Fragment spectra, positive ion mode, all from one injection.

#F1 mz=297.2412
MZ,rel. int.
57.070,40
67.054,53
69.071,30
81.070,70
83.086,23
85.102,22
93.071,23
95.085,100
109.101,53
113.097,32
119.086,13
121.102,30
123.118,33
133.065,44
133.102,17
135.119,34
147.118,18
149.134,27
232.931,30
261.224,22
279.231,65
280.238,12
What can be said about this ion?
A weak lead: FA 18:1;O2, C18H34O4, [M+H-H2O]+. (p = 0.53). tR 4.3 min.
Peak formulas, by exact mass: 279.231: C18H31O2+ loss of H2O | 147.118: C11H15+ | 133.102: C10H13+ | 133.065: C9H9O+ | 121.102: C9H13+ | 119.086: C9H11+ | 113.097: C7H13O+ | 109.101: C8H13+ | 95.085: C7H11+ | 93.071: C7H9+ | 85.102: C6H13+ | 83.086: C6H11+ | 81.070: C6H9+ | 69.071: C5H9+ | 67.054: C5H7+ | 57.070: C4H9+

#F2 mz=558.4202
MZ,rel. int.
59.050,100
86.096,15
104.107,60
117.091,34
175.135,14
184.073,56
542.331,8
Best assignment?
Small ions: 104.107 C5H14NO+, 86.096 C5H12N+, 59.050 C3H7O+. Commonly read as 104.107 (choline), though other structures fit. tR 4.3 min.

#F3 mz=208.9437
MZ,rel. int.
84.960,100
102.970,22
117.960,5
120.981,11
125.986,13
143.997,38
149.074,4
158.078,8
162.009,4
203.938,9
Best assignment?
Likely inorganic or metal-containing ion. (p = 0.80). tR 4.4 min.

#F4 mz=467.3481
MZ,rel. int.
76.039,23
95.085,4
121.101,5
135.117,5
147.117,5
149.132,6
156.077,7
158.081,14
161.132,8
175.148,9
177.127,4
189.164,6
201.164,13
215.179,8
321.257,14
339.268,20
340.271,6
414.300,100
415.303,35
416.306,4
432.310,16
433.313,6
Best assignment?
Likely Glycoursodeoxycholic acid, CC(CCC(=O)NCC(=O)O)C1CCC2C3C(O)CC4CC(O)CCC4(C)C3CCC12C or a close isomer (C26H43NO5, [M+NH4]+). Likely class: Steroids and steroid derivatives. (p = 0.84). tR 4.4 min.
Peak formulas, by exact mass: 432.310: C26H42NO4+ loss of H2O + NH3 | 414.300: C26H40NO3+ loss of 2 H2O + NH3 | 339.268: C24H35O+ | 321.257: C24H33+ | 215.179: C16H23+ | 201.164: C15H21+ | 189.164: C14H21+ | 177.127: C12H17O+ | 175.148: C13H19+ | 161.132: C12H17+ | 158.081: C7H12NO3+ | 149.132: C11H17+ | 147.117: C11H15+ | 135.117: C10H15+ | 121.101: C9H13+ | 95.085: C7H11+ | 76.039: C2H6NO2+

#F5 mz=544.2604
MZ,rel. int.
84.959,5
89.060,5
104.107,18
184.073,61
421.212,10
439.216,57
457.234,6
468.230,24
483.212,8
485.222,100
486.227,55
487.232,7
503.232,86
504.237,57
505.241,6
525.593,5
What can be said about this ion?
Small ions: 104.107 C5H14NO+, 89.060 C4H9O2+. Commonly read as 104.107 (choline), though other structures fit. tR 4.4 min.

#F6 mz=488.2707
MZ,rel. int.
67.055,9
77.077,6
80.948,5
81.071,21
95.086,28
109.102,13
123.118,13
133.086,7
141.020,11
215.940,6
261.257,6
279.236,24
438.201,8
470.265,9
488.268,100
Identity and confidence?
[M+H]+ of C33H33N3O; best candidate, uncertain: CN(C)c1ccc(C(O)(c2ccc(N(C)C)cc2)c2ccc(Nc3ccccc3)c3ccccc23)cc1. A better scan would help confirm this. (p = 0.60). tR 4.4 min.
Peak formulas, by exact mass: 488.268: C33H34N3O+ precursor | 123.118: C9H15+ | 109.102: C8H13+ | 95.086: C7H11+ | 81.071: C6H9+ | 67.055: C5H7+
Chance of each structure for C33H33N3O [M+H]+: CN(C)c1ccc(C(O)(c2ccc(N(C)C)cc2)c2ccc(Nc3ccccc3)c3ccccc23)cc1 60% | none of these 40%

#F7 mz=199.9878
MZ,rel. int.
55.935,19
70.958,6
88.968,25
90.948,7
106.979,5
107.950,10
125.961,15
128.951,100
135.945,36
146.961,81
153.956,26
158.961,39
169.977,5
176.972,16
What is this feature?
Likely inorganic or metal-containing ion. (p = 0.80). tR 4.4 min.

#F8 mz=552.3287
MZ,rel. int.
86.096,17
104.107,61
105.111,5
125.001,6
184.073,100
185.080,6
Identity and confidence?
A weak lead: LPC 18:2;O2, C26H50NO9P, [M+H]+. (p = 0.91). tR 4.4 min.
Peak formulas, by exact mass: 184.073: C5H15NO4P+ | 104.107: C5H14NO+ | 86.096: C5H12N+

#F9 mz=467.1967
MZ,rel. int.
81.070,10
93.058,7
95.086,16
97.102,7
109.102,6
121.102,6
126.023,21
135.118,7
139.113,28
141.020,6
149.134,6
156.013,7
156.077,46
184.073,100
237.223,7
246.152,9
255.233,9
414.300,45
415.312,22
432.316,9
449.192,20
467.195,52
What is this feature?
Small ions: 149.134 C11H17+, 135.118 C10H15+, 121.102 C9H13+, 109.102 C8H13+, 97.102 C7H13+, 95.086 C7H11+, 81.070 C6H9+. tR 4.4 min.

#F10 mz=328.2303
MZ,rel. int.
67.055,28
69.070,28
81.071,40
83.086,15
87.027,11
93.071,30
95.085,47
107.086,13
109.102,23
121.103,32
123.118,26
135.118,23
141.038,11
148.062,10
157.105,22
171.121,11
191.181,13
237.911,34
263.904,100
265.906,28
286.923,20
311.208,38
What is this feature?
The ion is C18H34NO2S+. A better scan would help confirm this. (p = 0.92). tR 4.4 min.
Peak formulas, by exact mass: 171.121: C10H19S+ | 157.105: C9H17S+ | 141.038: C7H9OS+ | 135.118: C10H15+ | 123.118: C9H15+ | 109.102: C8H13+ | 107.086: C8H11+ | 95.085: C7H11+ | 93.071: C7H9+ | 87.027: C4H7S+ | 83.086: C6H11+ | 81.071: C6H9+ | 69.070: C5H9+ | 67.055: C5H7+

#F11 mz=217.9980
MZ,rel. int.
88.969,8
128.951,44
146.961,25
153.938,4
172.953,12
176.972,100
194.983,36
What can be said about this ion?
Likely inorganic or metal-containing ion. (p = 0.80). tR 4.4 min.

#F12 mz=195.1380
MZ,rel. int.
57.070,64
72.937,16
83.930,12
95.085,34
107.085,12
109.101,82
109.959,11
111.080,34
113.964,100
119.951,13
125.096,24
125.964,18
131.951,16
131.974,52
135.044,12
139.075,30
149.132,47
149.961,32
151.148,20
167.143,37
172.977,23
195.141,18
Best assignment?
The ion is C12H19O2+. (p = 0.99). tR 4.5 min.
Peak formulas, by exact mass: 167.143: C11H19O+ loss of CO | 151.148: C11H19+ loss of CO2 | 149.132: C11H17+ loss of CH2O2 | 139.075: C8H11O2+ loss of C4H8 | 125.096: C8H13O+ loss of C4H6O | 111.080: C7H11O+ loss of C5H8O | 109.101: C8H13+ loss of C4H6O2 | 107.085: C8H11+ loss of C4H8O2 | 95.085: C7H11+ | 57.070: C4H9+

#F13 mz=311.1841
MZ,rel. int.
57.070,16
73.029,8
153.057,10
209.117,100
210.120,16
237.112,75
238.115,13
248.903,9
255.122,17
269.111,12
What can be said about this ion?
Likely formula C17H26O5 ([M+H]+, ion C17H27O5+). (p = 0.79). tR 4.5 min.
Peak formulas, by exact mass: 255.122: C13H19O5+ loss of C4H8 | 237.112: C13H17O4+ loss of C4H10O | 209.117: C12H17O3+ | 73.029: C3H5O2+ | 57.070: C4H9+

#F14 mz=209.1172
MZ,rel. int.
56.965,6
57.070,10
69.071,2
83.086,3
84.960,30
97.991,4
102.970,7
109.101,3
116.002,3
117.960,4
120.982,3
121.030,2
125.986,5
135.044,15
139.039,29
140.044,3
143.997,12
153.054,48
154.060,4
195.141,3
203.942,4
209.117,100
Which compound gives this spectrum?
Ion formula probably C12H17O3+. May be an in-source fragment. (p = 0.65). tR 4.5 min.
Peak formulas, by exact mass: 209.117: C12H17O3+ precursor | 153.054: C8H9O3+ loss of C4H8 | 139.039: C7H7O3+ loss of C5H10 | 135.044: C8H7O2+ loss of C4H10O | 109.101: C8H13+ | 83.086: C6H11+ | 69.071: C5H9+ | 57.070: C4H9+

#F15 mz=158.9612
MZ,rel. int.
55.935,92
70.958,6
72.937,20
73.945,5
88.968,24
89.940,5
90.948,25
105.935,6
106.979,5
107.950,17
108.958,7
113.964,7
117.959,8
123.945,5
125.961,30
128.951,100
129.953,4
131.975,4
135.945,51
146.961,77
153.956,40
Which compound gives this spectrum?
Likely inorganic or metal-containing ion. (p = 0.80). tR 4.5 min.

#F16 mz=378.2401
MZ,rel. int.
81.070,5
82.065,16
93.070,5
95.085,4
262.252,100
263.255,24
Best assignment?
The ion is C18H37NO5P+. tR 4.5 min.

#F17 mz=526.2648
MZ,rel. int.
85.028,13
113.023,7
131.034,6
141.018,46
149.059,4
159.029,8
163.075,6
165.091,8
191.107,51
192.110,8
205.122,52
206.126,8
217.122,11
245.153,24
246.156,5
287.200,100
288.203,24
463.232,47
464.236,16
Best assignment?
Likely formula C26H36O10 ([M+NH4]+, ion C26H40NO10+). Likely class: Prenol lipids. (p = 0.88). tR 4.5 min.
Peak formulas, by exact mass: 463.232: C25H35O8+ loss of CH5NO2 | 287.200: C19H27O2+ | 245.153: C16H21O2+ | 217.122: C14H17O2+ | 205.122: C13H17O2+ | 191.107: C12H15O2+ | 165.091: C10H13O2+ | 163.075: C10H11O2+ | 159.029: C6H7O5+ | 149.059: C9H9O2+ | 141.018: C6H5O4+ | 131.034: C5H7O4+ | 113.023: C5H5O3+ | 85.028: C4H5O2+

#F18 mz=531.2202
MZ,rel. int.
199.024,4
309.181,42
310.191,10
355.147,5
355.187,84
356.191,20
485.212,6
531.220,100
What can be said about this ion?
Likely formula C26H36O10 ([M+Na]+, ion C26H36NaO10+). (p = 0.90). tR 4.5 min.
Peak formulas, by exact mass: 531.220: C26H36NaO10+ precursor | 485.212: C25H34NaO8+ loss of CH2O2 | 355.187: C20H28NaO4+ | 309.181: C19H26NaO2+ | 199.024: C8H7O6+

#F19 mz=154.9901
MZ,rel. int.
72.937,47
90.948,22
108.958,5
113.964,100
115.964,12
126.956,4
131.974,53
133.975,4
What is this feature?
Likely inorganic or metal-containing ion. (p = 0.80). tR 4.5 min.

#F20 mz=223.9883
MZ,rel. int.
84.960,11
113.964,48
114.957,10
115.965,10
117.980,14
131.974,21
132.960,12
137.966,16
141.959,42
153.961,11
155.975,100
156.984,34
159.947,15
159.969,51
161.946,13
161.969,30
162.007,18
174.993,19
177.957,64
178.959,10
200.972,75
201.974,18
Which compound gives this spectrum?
Likely inorganic or metal-containing ion. (p = 0.80). tR 4.5 min.

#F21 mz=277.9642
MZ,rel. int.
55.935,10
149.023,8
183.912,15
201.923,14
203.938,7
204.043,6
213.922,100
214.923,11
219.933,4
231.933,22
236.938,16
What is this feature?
Likely inorganic or metal-containing ion. (p = 0.80). tR 4.5 min.

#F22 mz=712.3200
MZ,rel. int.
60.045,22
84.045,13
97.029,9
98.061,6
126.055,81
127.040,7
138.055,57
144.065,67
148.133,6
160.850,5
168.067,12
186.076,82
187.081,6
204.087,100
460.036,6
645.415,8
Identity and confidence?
Small ions: 148.133 C7H18NO2+, 144.065 C6H10NO3+, 98.061 C5H8NO+, 97.029 C5H5O2+, 84.045 C4H6NO+, 60.045 C2H6NO+. tR 4.5 min.

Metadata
Sample origin: Homo sapiens
Mass spectrometer: Q Exactive
Preparation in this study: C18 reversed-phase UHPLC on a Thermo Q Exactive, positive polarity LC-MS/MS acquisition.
Method: C18 RP-UHPLC, positive mode, Q Exactive
Material: blood plasma
Study: ONR HumanStudy
